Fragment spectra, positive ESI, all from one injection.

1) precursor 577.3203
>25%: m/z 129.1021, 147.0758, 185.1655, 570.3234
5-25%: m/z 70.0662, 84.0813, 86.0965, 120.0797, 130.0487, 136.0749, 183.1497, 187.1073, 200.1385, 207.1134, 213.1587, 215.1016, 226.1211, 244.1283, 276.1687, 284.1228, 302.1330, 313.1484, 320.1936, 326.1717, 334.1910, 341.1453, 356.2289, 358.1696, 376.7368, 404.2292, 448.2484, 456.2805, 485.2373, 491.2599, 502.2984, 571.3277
Fragments with one fitting formula: 147.0758 C5H11N2O3+, 129.1021 C6H13N2O+, 86.0965 C5H12N+, 84.0813 C5H10N+. Commonly read as 86.0965 (leucine or isoleucine immonium), though other structures fit. tR 3.9 min.

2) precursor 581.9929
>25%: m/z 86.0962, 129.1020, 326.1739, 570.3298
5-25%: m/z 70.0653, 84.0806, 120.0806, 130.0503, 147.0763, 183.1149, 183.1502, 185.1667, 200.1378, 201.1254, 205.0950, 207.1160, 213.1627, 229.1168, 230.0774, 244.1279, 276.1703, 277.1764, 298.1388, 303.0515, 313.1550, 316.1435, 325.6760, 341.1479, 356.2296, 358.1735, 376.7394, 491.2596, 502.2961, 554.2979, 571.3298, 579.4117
Fragments with one fitting formula: 147.0763 C5H11N2O3+, 130.0503 C5H8NO3+, 129.1020 C6H13N2O+, 120.0806 C8H10N+, 86.0962 C5H12N+, 84.0806 C5H10N+, 70.0653 C4H8N+. Commonly read as 120.0806 (phenylalanine immonium), 86.0962 (leucine or isoleucine immonium), though other structures fit. tR 4.0 min.

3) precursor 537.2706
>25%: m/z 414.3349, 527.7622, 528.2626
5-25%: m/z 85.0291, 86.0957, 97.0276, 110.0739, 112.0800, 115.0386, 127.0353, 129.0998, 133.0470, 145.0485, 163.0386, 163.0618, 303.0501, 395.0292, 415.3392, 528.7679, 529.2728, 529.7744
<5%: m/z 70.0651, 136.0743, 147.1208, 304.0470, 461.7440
Fragments with one fitting formula: 115.0386 C5H7O3+, 86.0957 C5H12N+, 85.0291 C4H5O2+. tR 4.1 min.

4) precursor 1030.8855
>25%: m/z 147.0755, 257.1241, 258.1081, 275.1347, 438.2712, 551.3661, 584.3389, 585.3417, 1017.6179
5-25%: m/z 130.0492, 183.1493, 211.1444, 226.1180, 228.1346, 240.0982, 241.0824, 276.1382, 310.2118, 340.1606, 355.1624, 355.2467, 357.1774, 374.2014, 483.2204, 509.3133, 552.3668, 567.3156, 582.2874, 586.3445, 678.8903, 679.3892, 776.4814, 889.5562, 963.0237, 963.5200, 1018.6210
Fragments with one fitting formula: 130.0492 C5H8NO3+. tR 4.1 min.

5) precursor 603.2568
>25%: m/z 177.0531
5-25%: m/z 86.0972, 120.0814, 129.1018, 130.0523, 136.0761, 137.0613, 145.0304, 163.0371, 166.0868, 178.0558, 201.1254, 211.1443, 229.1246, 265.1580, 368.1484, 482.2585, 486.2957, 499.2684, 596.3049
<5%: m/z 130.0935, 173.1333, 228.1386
The ion is C30H39N2O11+. This scan alone may not settle the call. tR 4.0 min.

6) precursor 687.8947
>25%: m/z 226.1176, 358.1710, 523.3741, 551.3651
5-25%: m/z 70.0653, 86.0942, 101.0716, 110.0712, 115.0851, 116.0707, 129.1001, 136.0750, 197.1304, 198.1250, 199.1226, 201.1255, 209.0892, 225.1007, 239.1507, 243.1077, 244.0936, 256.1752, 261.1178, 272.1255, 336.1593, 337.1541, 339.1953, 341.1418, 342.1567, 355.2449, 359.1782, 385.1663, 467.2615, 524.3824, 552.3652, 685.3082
Fragments with one fitting formula: 116.0707 C5H10NO2+, 110.0712 C5H8N3+, 101.0716 C4H9N2O+, 70.0653 C4H8N+. tR 3.8 min.

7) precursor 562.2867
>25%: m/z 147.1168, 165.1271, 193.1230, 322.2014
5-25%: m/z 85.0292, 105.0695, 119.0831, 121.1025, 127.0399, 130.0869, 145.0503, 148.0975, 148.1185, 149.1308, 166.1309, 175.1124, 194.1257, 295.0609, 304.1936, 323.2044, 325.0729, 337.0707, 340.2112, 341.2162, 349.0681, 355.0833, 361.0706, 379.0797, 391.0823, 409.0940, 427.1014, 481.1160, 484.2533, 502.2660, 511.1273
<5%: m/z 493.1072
Assigned ions: 193.1230 C12H17O2+, 147.1168 C11H15+. Tentative composition C26H44NO12+. tR 3.5 min.

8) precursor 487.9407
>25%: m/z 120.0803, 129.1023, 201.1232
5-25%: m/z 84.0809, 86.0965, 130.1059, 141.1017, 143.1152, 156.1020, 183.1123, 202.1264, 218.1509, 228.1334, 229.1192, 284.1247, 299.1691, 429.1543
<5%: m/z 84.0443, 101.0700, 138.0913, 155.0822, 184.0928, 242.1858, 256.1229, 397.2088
Fragments with one fitting formula: 156.1020 C8H14NO2+, 129.1023 C6H13N2O+, 120.0803 C8H10N+, 86.0965 C5H12N+, 84.0809 C5H10N+. Commonly read as 120.0803 (phenylalanine immonium), 86.0965 (leucine or isoleucine immonium), though other structures fit. tR 3.9 min.

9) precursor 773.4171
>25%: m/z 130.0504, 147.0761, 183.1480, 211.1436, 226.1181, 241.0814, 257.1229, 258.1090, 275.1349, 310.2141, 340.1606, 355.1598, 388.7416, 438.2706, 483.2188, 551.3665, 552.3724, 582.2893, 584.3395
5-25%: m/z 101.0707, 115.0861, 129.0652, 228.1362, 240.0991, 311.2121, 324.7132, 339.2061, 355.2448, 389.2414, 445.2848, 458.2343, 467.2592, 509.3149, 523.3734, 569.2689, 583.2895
Fragments with one fitting formula: 147.0761 C5H11N2O3+, 130.0504 C5H8NO3+, 129.0652 C5H9N2O2+, 115.0861 C5H11N2O+, 101.0707 C4H9N2O+. tR 4.1 min.

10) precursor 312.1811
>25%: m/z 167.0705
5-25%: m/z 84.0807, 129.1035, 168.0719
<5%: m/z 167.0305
Peaks explained: 167.0705 C9H11O3+, 84.0807 C5H10N+. C16H26NO5+; most likely C16H26NO5 as [M]+. No structure assigned. tR 2.9 min.

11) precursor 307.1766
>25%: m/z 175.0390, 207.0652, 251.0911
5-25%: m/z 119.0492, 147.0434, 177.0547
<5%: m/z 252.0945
The ion is C15H23N4O3+. This scan alone may not settle the call. Some main peaks are unassigned, so the spectrum may be mixed. tR 3.2 min.

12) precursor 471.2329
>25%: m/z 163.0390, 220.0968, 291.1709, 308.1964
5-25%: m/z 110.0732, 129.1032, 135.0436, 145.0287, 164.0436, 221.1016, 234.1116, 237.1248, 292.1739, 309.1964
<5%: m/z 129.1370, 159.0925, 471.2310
[M+H]+ of C25H31N3O6; probably Di-caffeoyl-spermidine, O=C(C=Cc1ccc(O)c(O)c1)NCCCCNCCCNC(=O)C=Cc1ccc(O)c(O)c1 or a near isomer. The selected precursor is its M+1 isotope peak. tR 3.5 min.

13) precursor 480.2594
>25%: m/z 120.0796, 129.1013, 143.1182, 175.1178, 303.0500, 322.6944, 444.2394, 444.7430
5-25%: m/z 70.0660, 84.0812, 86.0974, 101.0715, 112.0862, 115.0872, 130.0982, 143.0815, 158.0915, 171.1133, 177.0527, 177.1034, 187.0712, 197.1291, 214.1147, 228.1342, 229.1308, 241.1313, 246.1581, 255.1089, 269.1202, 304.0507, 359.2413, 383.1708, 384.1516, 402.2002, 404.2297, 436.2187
The ion is C25H38NO8+. This scan alone may not settle the call. Some main peaks are unassigned, so the spectrum may be mixed. tR 3.8 min.

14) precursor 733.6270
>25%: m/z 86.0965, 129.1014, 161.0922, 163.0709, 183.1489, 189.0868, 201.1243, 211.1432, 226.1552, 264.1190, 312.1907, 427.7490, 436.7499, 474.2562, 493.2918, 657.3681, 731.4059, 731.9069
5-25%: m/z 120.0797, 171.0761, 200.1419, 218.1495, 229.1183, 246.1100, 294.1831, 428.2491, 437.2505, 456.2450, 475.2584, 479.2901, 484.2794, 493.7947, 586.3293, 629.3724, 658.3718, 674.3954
Fragments with one fitting formula: 171.0761 C7H11N2O3+, 161.0922 C6H13N2O3+, 86.0965 C5H12N+. Commonly read as 86.0965 (leucine or isoleucine immonium), though other structures fit. tR 3.9 min.

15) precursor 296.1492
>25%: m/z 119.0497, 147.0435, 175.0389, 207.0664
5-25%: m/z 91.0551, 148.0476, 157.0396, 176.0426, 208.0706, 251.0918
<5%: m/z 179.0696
Main product ions: 147.0435 C9H7O2+, 119.0497 C8H7O+. The ion is C15H22NO5+. tR 3.2 min.

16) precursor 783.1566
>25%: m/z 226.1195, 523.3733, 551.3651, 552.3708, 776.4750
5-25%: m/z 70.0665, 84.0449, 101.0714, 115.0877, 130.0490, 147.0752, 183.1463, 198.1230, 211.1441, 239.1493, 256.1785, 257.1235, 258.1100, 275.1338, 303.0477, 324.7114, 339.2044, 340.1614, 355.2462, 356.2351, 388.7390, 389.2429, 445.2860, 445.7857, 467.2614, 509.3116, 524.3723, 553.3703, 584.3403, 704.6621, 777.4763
Fragments with one fitting formula: 101.0714 C4H9N2O+, 84.0449 C4H6NO+. tR 4.1 min.

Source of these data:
Source given for the study: food metagenome
Acquired on: maXis
Study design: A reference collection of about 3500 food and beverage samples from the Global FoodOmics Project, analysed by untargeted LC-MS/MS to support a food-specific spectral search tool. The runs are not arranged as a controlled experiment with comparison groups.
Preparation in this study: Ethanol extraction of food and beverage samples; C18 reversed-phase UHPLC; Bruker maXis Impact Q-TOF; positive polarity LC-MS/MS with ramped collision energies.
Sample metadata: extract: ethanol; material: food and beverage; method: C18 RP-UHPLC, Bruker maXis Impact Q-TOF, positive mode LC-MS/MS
Study: Global Foodomics dataset 3500
